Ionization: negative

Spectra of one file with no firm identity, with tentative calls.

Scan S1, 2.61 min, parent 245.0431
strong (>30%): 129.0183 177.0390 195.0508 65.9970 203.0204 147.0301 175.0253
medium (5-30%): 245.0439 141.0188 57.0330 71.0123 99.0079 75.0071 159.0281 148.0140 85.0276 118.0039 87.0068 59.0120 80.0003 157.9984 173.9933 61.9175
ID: By mass alone: 99.0079 C4H3O3-, 87.0068 C3H3O3-, 75.0071 C2H3O3-, 71.0123 C3H3O2-, 57.0330 C3H5O-.

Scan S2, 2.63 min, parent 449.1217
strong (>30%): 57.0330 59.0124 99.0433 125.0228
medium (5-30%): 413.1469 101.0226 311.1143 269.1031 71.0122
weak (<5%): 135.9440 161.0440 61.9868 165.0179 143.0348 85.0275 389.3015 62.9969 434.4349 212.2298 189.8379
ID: Main product ions: 125.0228 C6H5O3-, 99.0433 C5H7O2-, 59.0124 C2H3O2-, 57.0330 C3H5O-. [M+Cl]- of C19H26O10; a weak lead is CC(O)(CC(=O)O)CC(=O)OCC1OC(OCc2ccccc2)C(O)C(O)C1O or something close to it.
Ranked candidates for C19H26O10 [M+Cl]-: 0.57 CC(O)(CC(=O)O)CC(=O)OCC1OC(OCc2ccccc2)C(O)C(O)C1O; 0.43 not listed

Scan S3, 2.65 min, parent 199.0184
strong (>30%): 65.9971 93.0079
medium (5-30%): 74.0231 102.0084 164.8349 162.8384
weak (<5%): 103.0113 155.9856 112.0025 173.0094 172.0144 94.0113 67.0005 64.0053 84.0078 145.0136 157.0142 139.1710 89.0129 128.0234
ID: C7H7N2O3S-; most likely C7H8N2O3S as [M-H]-. No structure assigned.
Ranked candidates for C7H8N2O3S [M-H]-: 0.08 methyl 2-methylsulfanyl-6-oxo-1H-pyrimidine-4-carboxylate, COC(=O)c1cc(=O)[nH]c(SC)n1; 0.03 methyl 3-amino-3-oxo-2-(3H-1,3-thiazol-2-ylidene)propanoate, COC(=O)C(C(N)=O)=C1NC=CS1; 0.89 not listed

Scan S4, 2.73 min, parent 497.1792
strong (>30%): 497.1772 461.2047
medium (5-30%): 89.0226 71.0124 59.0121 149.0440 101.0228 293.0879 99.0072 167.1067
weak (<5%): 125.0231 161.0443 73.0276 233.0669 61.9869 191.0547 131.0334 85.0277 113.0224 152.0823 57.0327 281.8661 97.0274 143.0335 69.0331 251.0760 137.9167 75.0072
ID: Assigned ions: 149.0440 C5H9O5-, 101.0228 C4H5O3-, 99.0072 C4H3O3-, 89.0226 C3H5O3-, 71.0124 C3H3O2-, 59.0121 C2H3O2-. Tentative composition C21H34ClO11-.

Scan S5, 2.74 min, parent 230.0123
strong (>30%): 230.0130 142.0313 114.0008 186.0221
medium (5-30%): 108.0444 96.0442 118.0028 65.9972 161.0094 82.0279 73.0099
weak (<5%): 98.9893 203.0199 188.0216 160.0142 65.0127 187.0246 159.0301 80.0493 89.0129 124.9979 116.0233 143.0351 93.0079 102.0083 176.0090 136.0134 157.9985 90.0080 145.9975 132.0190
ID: Precursor loses CO2 to 186.0221. Main product ions: 186.0221 C7H8NO3S-, 142.0313 C6H8NOS-, 114.0008 C4H4NOS-. [M-H]- of C8H9NO5S; best candidate, uncertain: O=C(O)C1CSC2(C(=O)O)CCC(=O)N12. Likely class: Carboxylic acids and derivatives.
Ranked candidates for C8H9NO5S [M-H]-: 0.53 O=C(O)C1CSC2(C(=O)O)CCC(=O)N12; 0.47 not listed

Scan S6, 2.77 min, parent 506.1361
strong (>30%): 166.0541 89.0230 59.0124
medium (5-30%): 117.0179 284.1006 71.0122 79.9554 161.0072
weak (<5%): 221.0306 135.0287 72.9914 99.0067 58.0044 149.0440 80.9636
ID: Candidate ion formulas, none certain: C24H23F3N3O4S- 0.54. If right, neutral C24H24F3N3O4S, [M-H]-. Under C24H23F3N3O4S-: fragment formulas: 221.0306 C11H4F3N2-, 89.0230 C3H5O3-, 59.0124 C2H3O2-.

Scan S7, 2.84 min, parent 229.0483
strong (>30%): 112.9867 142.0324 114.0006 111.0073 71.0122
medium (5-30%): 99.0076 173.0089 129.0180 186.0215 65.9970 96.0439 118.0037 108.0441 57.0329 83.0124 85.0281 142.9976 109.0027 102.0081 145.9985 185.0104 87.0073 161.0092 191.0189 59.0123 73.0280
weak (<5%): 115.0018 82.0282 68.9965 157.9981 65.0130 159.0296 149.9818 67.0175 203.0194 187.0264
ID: By mass alone: 99.0076 C4H3O3-, 87.0073 C3H3O3-, 71.0122 C3H3O2-, 59.0123 C2H3O2-, 57.0329 C3H5O-.

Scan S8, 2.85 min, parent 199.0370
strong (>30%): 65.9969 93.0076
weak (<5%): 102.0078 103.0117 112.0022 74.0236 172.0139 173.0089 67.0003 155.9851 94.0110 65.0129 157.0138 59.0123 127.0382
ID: Candidate ion formulas, none certain: C7H7N2O5- 0.50.

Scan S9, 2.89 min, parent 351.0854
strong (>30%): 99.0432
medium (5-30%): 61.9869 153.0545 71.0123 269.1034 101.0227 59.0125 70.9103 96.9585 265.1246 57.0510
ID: By mass alone: 71.0123 C3H3O2-, 59.0125 C2H3O2-. Candidate ion formulas, none certain: C12H19N2O8S- 0.19.

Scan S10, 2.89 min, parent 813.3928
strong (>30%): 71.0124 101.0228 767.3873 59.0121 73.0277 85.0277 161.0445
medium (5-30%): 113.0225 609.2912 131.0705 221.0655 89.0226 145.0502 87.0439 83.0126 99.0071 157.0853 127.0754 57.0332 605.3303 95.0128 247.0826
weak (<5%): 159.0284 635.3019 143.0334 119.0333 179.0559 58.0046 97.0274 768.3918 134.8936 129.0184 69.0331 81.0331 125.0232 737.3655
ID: Assigned ions: 101.0228 C4H5O3-, 71.0124 C3H3O2-. Tentative composition C40H61O17-.

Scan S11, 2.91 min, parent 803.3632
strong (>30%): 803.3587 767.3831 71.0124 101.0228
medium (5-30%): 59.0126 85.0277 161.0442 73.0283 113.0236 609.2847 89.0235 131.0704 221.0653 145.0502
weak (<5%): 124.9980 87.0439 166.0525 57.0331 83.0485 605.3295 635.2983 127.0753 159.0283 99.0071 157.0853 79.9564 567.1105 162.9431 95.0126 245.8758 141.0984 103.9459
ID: Precursor loses HCl to 767.3831. By mass alone: 113.0236 C5H5O3-, 89.0235 C3H5O3-, 73.0283 C3H5O2-, 71.0124 C3H3O2-, 59.0126 C2H3O2-. Often a marker: 113.0236 (hexuronic acid or hexose fragment); isomers are possible.

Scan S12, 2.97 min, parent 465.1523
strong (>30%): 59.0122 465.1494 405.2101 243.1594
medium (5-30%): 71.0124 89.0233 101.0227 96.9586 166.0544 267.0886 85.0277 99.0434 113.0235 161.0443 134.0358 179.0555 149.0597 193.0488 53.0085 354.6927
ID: By mass alone: 113.0235 C5H5O3-, 89.0233 C3H5O3-, 71.0124 C3H3O2-, 59.0122 C2H3O2-. Often a marker: 89.0233 (lactate); isomers are possible.

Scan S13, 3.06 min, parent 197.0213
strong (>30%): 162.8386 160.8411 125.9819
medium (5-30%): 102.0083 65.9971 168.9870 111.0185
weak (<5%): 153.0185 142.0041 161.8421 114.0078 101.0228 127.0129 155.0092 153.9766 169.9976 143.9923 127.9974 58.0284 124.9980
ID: Likely inorganic or metal-containing ion.

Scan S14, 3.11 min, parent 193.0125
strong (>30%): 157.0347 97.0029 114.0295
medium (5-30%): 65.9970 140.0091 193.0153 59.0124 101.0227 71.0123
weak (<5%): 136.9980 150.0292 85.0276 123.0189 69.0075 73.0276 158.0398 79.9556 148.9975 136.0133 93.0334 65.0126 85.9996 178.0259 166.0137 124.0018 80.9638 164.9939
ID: Precursor loses HCl to 157.0347. Likely Allantoin, NC(=O)NC1N=C(O)N=C1O (C4H6N4O3, [M+Cl]-). This ion alone may not settle the call.

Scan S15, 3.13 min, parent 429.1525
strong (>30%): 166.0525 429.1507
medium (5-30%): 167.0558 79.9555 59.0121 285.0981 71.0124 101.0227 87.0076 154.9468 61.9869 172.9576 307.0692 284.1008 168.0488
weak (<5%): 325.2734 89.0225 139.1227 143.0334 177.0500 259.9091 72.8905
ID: By mass alone: 87.0076 C3H3O3-, 71.0124 C3H3O2-, 59.0121 C2H3O2-.

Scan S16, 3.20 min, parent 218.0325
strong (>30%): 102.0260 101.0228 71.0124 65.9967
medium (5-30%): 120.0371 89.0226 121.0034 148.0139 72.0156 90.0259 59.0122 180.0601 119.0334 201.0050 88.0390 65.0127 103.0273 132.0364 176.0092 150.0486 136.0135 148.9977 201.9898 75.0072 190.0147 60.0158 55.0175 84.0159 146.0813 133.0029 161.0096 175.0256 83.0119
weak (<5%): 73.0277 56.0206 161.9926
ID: Precursor loses NH3 to 201.0050. By mass alone: 89.0226 C3H5O3-, 88.0390 C3H6NO2-, 75.0072 C2H3O3-, 71.0124 C3H3O2-, 59.0122 C2H3O2-. Often a marker: 89.0226 (lactate); isomers are possible.
